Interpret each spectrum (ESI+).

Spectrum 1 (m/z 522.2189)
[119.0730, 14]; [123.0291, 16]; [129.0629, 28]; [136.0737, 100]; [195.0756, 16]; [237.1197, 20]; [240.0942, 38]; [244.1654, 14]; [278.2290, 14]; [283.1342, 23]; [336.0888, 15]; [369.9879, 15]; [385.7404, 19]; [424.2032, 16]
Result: Ion formula probably C23H32N5O9+. It comes off at 153 s.
Annotated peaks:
  119.0730: C8H9N+•
  195.0756: C9H11N2O3+
  237.1197: C7H17N4O5+
  240.0942: C5H14N5O6+
  244.1654: C11H22N3O3+
  283.1342: C18H19O3+
  336.0888: C10H16N4O9+•

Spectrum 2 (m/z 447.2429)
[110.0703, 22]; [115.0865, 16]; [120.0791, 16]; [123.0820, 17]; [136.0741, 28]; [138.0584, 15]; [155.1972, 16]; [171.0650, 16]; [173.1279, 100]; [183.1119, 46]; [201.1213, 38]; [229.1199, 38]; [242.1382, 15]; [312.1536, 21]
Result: Small ions: 115.0865 C5H11N2O+. It comes off at 180 s.

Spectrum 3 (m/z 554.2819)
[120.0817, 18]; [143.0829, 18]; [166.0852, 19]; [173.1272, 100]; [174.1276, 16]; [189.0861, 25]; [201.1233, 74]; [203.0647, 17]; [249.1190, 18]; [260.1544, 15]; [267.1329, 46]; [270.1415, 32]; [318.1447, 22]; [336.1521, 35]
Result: Ion formula probably C25H40N5O9+. It comes off at 193 s.
Candidates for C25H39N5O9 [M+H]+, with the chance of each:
  4% CCC(C)C(NC(=O)C(N)CO)C(=O)NC(C(=O)NC(CO)C(=O)NC(Cc1ccccc1)C(=O)O)C(C)O (in silico)
  4% CC(C)CC(NC(=O)C(CO)NC(=O)C(N)Cc1ccccc1)C(=O)NC(CO)C(=O)NC(C(=O)O)C(C)O
  4% CC(C)C(NC(=O)C(N)C(C)O)C(=O)NC(Cc1ccccc1)C(=O)NC(C(=O)NC(CO)C(=O)O)C(C)O (in silico)
  3% CCC(C)C(NC(=O)C(N)CO)C(=O)NC(CO)C(=O)NC(Cc1ccccc1)C(=O)NC(C(=O)O)C(C)O (in silico)
  3% CC(C)C(NC(=O)C(NC(=O)C(N)CO)C(C)O)C(=O)NC(C(=O)NC(Cc1ccccc1)C(=O)O)C(C)O (in silico)
  82% none of these
Annotated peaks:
  166.0852: C9H12NO2+
  189.0861: C7H13N2O4+
  201.1233: C9H17N2O3+
  249.1190: C8H17N4O5+
  260.1544: C20H20+•
  267.1329: C13H19N2O4+
  270.1415: C7H20N5O6+
  318.1447: C16H20N3O4+
  336.1521: C11H22N5O7+

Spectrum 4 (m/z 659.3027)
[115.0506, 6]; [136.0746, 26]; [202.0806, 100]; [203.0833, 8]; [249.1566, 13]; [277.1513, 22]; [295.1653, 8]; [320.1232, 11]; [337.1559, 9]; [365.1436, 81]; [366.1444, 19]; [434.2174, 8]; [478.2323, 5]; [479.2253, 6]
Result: Likely formula C31H42N6O10 ([M+H]+, ion C31H43N6O10+). It comes off at 195 s.
Candidates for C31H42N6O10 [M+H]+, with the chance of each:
  11% CC(C)CC(NC(=O)C(Cc1ccc(O)cc1)NC(=O)C(CC(N)=O)NC(=O)C(N)CO)C(=O)NC(Cc1ccc(O)cc1)C(=O)O (in silico)
  89% none of these
Annotated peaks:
  115.0506: C4H7N2O2+
  136.0746: C8H10NO+
  277.1513: C10H21N4O5+
  320.1232: C15H18N3O5+
  337.1559: C20H21N2O3+
  478.2323: C27H32N3O5+

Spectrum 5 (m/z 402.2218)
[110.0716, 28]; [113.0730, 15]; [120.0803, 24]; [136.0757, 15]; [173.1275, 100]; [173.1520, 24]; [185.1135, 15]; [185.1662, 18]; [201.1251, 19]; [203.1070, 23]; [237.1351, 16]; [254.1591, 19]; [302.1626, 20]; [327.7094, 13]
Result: Small ions: 120.0803 C8H10N+. Possible markers: 120.0803 (phenylalanine immonium). It comes off at 200 s.

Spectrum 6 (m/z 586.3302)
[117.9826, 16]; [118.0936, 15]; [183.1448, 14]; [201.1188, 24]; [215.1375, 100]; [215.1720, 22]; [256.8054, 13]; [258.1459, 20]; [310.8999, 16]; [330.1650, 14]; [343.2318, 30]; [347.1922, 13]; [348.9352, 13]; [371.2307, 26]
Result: Not annotated. It comes off at 216 s.

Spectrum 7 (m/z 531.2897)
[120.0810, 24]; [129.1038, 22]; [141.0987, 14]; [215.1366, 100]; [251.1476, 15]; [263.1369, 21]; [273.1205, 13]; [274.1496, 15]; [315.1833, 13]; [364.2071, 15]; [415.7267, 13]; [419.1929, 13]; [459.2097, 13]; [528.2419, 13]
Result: Small ions: 120.0810 C8H10N+. Possible markers: 120.0810 (phenylalanine immonium). It comes off at 218 s.

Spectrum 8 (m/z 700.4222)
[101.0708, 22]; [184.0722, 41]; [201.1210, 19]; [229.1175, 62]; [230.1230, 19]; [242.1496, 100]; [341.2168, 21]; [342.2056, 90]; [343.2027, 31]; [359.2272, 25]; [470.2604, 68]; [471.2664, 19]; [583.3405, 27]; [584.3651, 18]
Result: Small ions: 101.0708 C4H9N2O+. It comes off at 250 s.

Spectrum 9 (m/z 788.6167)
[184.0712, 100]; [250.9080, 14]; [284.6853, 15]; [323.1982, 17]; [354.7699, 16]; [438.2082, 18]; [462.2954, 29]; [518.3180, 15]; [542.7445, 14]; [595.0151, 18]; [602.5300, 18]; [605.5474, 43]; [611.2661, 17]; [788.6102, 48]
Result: Ion formula probably C44H87NO8P+. It comes off at 355 s.

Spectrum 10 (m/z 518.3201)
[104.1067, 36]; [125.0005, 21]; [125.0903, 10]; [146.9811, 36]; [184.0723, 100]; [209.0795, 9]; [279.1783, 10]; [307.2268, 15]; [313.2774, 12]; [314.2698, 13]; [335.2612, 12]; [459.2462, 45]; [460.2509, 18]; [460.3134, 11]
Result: Ion formula probably C24H50NNaO7P+. Likely class: Glycerophospholipids. It comes off at 360 s.
Annotated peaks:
  104.1067: C5H14NO+
  146.9811: C2H5NaO4P+
  313.2774: C22H35N+•
  314.2698: C18H36NO3+
  459.2462: C21H41NaO7P+ (loss of C3H9N)
  460.3134: C22H48NNaO5P+ (loss of C2H2O2)

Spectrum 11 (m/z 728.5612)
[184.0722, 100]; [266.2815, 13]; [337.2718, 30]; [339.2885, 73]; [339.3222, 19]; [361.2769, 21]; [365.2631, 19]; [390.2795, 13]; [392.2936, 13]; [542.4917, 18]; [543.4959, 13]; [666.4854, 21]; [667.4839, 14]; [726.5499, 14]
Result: Ion formula probably C41H79NO7P+. It comes off at 390 s.
Annotated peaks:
  337.2718: C21H37O3+
  339.2885: C21H39O3+
  361.2769: C26H35N+•
  390.2795: C27H36NO+
  542.4917: C36H64NO2+
  666.4854: C38H69NO6P+ (loss of C3H10O)

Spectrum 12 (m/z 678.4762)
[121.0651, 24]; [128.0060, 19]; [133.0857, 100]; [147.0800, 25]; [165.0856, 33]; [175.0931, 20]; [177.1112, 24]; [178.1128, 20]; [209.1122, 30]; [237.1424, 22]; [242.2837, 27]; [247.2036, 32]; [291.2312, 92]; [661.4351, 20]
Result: Ion formula probably C35H68NO11+. It comes off at 402 s.

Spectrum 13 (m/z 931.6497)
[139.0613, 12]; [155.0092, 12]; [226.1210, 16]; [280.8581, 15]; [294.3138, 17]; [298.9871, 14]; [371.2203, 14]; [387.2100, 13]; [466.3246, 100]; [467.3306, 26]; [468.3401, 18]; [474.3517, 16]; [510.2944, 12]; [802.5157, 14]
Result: Ion formula probably C46H97N2O12P2+. This scan alone may not settle the call. It comes off at 422 s.
Annotated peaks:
  294.3138: C20H40N+

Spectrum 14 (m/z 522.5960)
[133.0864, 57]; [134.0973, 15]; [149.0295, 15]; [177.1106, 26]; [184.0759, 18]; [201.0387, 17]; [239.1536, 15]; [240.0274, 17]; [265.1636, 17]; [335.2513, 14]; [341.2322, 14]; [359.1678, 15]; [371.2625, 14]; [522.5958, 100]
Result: Small ions: 134.0973 C9H12N+, 133.0864 C6H13O3+. Possible markers: 133.0864 (polyethylene glycol unit). It comes off at 429 s.

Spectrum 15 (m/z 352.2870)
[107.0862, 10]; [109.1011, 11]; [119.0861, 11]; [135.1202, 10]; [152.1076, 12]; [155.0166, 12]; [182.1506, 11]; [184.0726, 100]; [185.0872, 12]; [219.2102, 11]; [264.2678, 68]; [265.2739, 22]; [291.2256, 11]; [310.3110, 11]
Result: Small ions: 152.1076 C9H14NO+, 119.0861 C9H11+, 109.1011 C8H13+, 107.0862 C8H11+. It comes off at 429 s.

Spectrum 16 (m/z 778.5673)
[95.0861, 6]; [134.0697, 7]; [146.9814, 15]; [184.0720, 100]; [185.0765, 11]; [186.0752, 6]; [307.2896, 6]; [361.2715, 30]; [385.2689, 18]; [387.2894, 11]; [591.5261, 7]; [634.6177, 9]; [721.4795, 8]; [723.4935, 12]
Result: Small ions: 95.0861 C7H11+. It comes off at 435 s.

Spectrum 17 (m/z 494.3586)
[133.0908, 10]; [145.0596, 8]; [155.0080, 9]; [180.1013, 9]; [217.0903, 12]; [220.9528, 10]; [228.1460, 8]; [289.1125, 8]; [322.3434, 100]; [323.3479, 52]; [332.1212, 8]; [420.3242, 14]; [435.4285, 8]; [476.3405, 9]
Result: Ion formula probably C25H53NO6P+. This scan alone may not settle the call. It comes off at 447 s.

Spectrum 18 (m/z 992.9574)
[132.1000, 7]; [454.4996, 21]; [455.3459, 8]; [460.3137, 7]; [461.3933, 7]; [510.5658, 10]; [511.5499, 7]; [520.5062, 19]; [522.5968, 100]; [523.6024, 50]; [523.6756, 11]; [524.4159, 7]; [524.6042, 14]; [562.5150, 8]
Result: Ion formula probably C63H126NO6+. Some main peaks are unassigned, so the spectrum may be mixed. It comes off at 567 s.

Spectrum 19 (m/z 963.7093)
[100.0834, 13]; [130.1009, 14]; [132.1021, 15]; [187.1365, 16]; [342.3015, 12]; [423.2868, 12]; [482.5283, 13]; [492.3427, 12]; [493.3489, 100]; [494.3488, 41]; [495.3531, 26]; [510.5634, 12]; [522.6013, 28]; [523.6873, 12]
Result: Ion formula probably C54H100NaO12+. This ion alone may not settle the call. It comes off at 576 s.
Annotated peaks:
  495.3531: C25H51O9+

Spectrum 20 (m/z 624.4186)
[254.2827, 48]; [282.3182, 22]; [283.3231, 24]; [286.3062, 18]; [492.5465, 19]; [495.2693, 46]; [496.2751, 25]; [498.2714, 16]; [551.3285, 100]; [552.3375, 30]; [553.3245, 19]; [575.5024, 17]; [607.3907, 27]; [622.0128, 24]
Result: Losses from the precursor: NH3 to 607.3907. Ranked ion formulas (unconfirmed): C45H54NO+ (53% of fragment height). It comes off at 616 s.

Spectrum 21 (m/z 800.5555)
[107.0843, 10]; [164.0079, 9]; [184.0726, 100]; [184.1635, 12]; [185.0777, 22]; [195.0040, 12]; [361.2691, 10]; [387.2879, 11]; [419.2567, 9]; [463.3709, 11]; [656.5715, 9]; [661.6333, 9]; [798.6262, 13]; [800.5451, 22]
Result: Ion formula probably C45H80NNaO7P+. This ion alone may not settle the call. It comes off at 637 s.
Annotated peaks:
  164.0079: C2H8NNaO4P+
  361.2691: C21H38NaO3+

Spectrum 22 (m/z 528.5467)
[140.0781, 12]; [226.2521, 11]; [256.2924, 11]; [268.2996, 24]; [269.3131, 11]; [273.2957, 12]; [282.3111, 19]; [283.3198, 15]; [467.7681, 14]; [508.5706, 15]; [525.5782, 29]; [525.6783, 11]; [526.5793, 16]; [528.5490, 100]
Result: Unknown. It comes off at 733 s.

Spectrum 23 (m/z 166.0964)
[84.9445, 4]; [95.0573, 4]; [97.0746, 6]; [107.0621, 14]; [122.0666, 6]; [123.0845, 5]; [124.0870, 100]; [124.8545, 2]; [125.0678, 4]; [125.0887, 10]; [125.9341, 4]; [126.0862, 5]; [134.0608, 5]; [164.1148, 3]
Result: Ion formula probably C8H12N3O+. This scan alone may not settle the call. It comes off at 734 s.
Annotated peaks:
  124.0870: C6H10N3+ (loss of C2H2O)

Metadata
Species named by the depositors: Pseudomonas aeruginosa group
Instrument: maXis
Material: sputum (uncultured)
Data set: WinCF pH Experiments
Tags: cystic fibrosis
Accession: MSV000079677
